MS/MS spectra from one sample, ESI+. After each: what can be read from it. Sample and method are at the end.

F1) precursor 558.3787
95.085 82
107.084 60
121.102 63 C9H13+
123.081 110 C8H11O+
143.070 63 C7H11O3+
151.077 123
169.086 792 C9H13O3+
254.143 83
283.151 83
291.197 77 C18H27O3+
297.167 111
381.281 62
512.375 200 C32H50NO4+
513.375 78
530.385 125 C32H52NO5+
540.368 999 C33H50NO5+
541.372 412
542.383 135
555.428 177
556.357 82
556.413 70
558.375 116 C33H52NO6+ precursor
Best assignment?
Ion formula probably C33H52NO6+. Confidence 0.70. Observed at 6.9 min.

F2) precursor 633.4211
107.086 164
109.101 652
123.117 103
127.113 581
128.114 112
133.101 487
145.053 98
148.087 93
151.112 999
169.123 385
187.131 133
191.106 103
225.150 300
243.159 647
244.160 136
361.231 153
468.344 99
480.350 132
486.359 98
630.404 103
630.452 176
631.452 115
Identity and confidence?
By mass alone: 169.123 C10H17O2+, 151.112 C10H15O+, 148.087 C8H10N3+, 133.101 C10H13+, 127.113 C8H15O+, 123.117 C9H15+, 109.101 C8H13+, 107.086 C8H11+. Observed at 6.9 min.

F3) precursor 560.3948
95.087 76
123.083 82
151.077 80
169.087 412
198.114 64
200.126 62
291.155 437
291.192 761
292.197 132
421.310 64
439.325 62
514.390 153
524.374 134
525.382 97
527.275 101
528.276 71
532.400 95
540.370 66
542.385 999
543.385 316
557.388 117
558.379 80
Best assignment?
Ion formula probably C33H54NO6+. Some main peaks are unassigned, so the spectrum may be mixed. Observed at 6.9 min.

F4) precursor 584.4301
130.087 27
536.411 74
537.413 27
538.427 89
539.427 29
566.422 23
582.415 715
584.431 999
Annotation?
Ion formula probably C36H58NO5+. Observed at 6.9 min.

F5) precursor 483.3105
107.087 198 C8H11+
109.102 151
119.087 220
121.101 210 C9H13+
135.117 239 C10H15+
145.101 254 C11H13+
147.117 163 C11H15+
151.111 189 C10H15O+
159.117 190 C12H15+
161.098 160
187.149 254 C14H19+
189.128 186 C13H17O+
215.143 154 C15H19O+
217.159 150 C15H21O+
233.155 999 C15H21O2+
234.158 236
259.169 243 C17H23O2+
267.176 189 C19H23O+
285.185 245 C19H25O2+
309.222 318 C22H29O+
311.235 182
327.234 225 C22H31O2+
What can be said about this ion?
Ion formula probably C30H43O5+. This spectrum alone may not be enough to confirm it. Confidence 0.61. Observed at 6.9 min.

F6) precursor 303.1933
79.054 123 C6H7+
81.071 213 C6H9+
91.055 138 C7H7+
93.070 280 C7H9+
95.086 305 C7H11+
105.070 667 C8H9+
107.086 999 C8H11+
108.089 79
109.101 250 C8H13+
119.086 405 C9H11+
121.101 441 C9H13+
123.117 180 C9H15+
133.101 288 C10H13+
135.117 154 C10H15+
145.102 46 C11H13+
147.117 733 C11H15+
148.120 104
159.116 44 C12H15+
161.132 253 C12H17+
163.148 654 C12H19+
164.152 65
203.179 202 C15H23+
Annotation?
Ion formula probably C17H28NaO3+. Confidence 0.69. Observed at 7.1 min.

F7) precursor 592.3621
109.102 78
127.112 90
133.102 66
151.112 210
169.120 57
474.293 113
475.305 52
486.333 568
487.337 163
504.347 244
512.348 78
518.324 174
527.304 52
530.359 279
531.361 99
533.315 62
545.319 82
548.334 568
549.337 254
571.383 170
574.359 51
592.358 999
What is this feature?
By mass alone: 151.112 C10H15O+, 133.102 C10H13+, 127.112 C8H15O+, 109.102 C8H13+. Observed at 7.1 min.

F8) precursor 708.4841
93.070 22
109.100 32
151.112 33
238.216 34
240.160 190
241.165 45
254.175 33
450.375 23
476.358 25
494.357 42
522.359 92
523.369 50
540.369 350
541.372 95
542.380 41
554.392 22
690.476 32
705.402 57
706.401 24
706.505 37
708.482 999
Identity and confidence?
By mass alone: 151.112 C10H15O+, 93.070 C7H9+. Observed at 7.3 min.

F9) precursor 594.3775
410.344 47 C28H44NO+
476.308 56
488.353 437 C33H46NO2+
489.355 205
490.358 48
506.364 146 C33H48NO3+
507.366 34
509.299 34
514.362 66 C30H51NaO5+•
520.343 115
521.342 47
530.348 33
532.375 386 C33H51NNaO3+
533.377 111
545.309 78
550.293 45
550.349 637 C32H49NNaO5+
551.358 193 C32H50NNaO5+•
552.354 59
576.372 52
594.376 999 C34H53NNaO6+ precursor
What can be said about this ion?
Ion formula probably C34H53NNaO6+. Confidence 0.59. Observed at 7.4 min.

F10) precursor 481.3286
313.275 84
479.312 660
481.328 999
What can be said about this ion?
Ion formula probably C29H46NaO4+. This ion alone may not settle the call. Observed at 7.4 min.

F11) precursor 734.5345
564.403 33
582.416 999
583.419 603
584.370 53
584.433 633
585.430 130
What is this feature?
Candidate ion formulas, none certain: C39H77NO9P+ (94% of fragment height). If right, neutral C39H76NO9P, [M+H]+. Under C39H77NO9P+: fragments: 585.430 C33H62O6P+, 584.433 C36H58NO5+, 582.416 C29H61NO8P+. Observed at 7.6 min.

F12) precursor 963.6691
491.313 423 C30H44NaO4+
492.316 237
493.329 999 C30H46NaO4+
494.332 312
495.345 279 C30H48NaO4+
496.347 110
What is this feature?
Ion formula probably C60H92NaO8+. This ion alone may not settle the call. Confidence 0.66. Observed at 7.7 min.

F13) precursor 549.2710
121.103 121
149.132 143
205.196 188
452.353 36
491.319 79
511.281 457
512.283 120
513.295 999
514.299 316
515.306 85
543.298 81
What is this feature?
Precursor loses HCl to 513.295. By mass alone: 149.132 C11H17+. Observed at 8.0 min.

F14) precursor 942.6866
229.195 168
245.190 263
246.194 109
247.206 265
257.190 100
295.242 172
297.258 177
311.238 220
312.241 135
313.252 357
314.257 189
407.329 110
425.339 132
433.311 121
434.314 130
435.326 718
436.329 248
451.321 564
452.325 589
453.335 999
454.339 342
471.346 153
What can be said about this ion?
Ion formula probably C60H93O8+. The selected precursor is its M+1 isotope peak. Confidence 0.80. Observed at 8.1 min.

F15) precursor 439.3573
107.085 148 C8H11+
109.101 141 C8H13+
119.086 250 C9H11+
121.102 197 C9H13+
133.101 194 C10H13+
135.117 260 C10H15+
145.101 148 C11H13+
147.116 152
148.076 190
159.116 116
161.132 133 C12H17+
173.134 191
187.148 125 C14H19+
199.149 205 C15H19+
213.166 114
214.172 123 C16H22+•
229.195 437 C17H25+
241.196 374 C18H25+
242.199 189
421.347 138 C30H45O+
436.322 999
437.325 645
Annotation?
Composition C30H47O2+; not identified further. Confidence 1.00. Observed at 8.3 min.

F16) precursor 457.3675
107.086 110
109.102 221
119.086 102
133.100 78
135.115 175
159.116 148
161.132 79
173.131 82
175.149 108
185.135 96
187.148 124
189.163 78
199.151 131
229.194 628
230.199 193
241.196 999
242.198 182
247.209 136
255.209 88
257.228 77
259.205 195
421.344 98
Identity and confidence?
Composition C30H49O3+; not identified further. This ion alone may not settle the call. Observed at 8.3 min.

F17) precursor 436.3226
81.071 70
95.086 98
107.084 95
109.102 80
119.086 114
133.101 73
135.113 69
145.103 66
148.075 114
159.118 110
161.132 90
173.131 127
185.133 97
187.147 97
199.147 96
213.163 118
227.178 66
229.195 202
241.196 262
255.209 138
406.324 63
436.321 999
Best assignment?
By mass alone: 133.101 C10H13+, 119.086 C9H11+, 109.102 C8H13+, 95.086 C7H11+. Observed at 8.3 min.

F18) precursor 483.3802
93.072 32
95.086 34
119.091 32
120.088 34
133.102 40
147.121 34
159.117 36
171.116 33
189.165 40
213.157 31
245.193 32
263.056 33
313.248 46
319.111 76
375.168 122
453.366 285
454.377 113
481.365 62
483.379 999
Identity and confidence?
By mass alone: 171.116 C13H15+, 159.117 C12H15+, 133.102 C10H13+, 95.086 C7H11+. Observed at 8.4 min.

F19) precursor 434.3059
148.076 138 C9H10NO+
149.079 11
434.306 999 C29H40NO2+ precursor
Best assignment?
Ion formula probably C29H40NO2+. Confidence 0.77. Observed at 8.5 min.

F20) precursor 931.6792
477.334 999 C30H46NaO3+
478.338 331
479.340 59
495.345 208 C30H48NaO4+
496.349 69
What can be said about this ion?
Ion formula probably C60H92NaO6+. This ion alone may not settle the call. Confidence 0.70. Observed at 8.7 min.

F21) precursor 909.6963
109.102 58 C8H13+
125.096 142 C8H13O+
127.112 67 C8H15O+
177.164 72 C13H21+
187.149 51 C14H19+
189.164 103 C14H21+
201.164 141 C15H21+
203.180 122 C15H23+
219.175 76 C15H23O+
295.242 91 C22H31+
313.253 368 C22H33O+
314.255 87
343.265 61
369.280 58 C25H37O2+
409.347 170 C29H45O+
411.361 54 C29H47O+
419.331 148 C30H43O+
437.342 999 C30H45O2+
438.345 349
439.347 60
455.352 411 C30H47O3+
456.355 134
What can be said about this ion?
Ion formula probably C60H93O6+. Confidence 0.72. Observed at 8.7 min.

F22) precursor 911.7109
133.101 52 C10H13+
159.116 53
161.132 60 C12H17+
173.135 55
189.167 46
191.180 320 C14H23+
192.183 63
203.180 88 C15H23+
205.196 52 C15H25+
217.194 52 C16H25+
235.168 135 C13H24NaO2+
247.169 331 C16H23O2+
248.172 79
249.184 329 C16H25O2+
343.264 106 C23H35O2+
355.265 46 C24H35O2+
437.342 142 C30H45O2+
439.357 999
440.360 271
455.349 66 C28H48NaO3+
457.367 243
458.374 93
Which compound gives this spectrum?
Ion formula probably C58H96NaO6+. This ion alone may not settle the call. Confidence 0.58. Observed at 9.0 min.

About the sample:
Organism listed for the study: Acinonyx jubatus
MS platform: maXis
Study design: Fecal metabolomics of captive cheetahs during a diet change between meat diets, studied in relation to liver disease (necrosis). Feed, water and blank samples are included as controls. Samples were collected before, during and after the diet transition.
Sample metadata: method: C18 positive ESI maXis
Dataset: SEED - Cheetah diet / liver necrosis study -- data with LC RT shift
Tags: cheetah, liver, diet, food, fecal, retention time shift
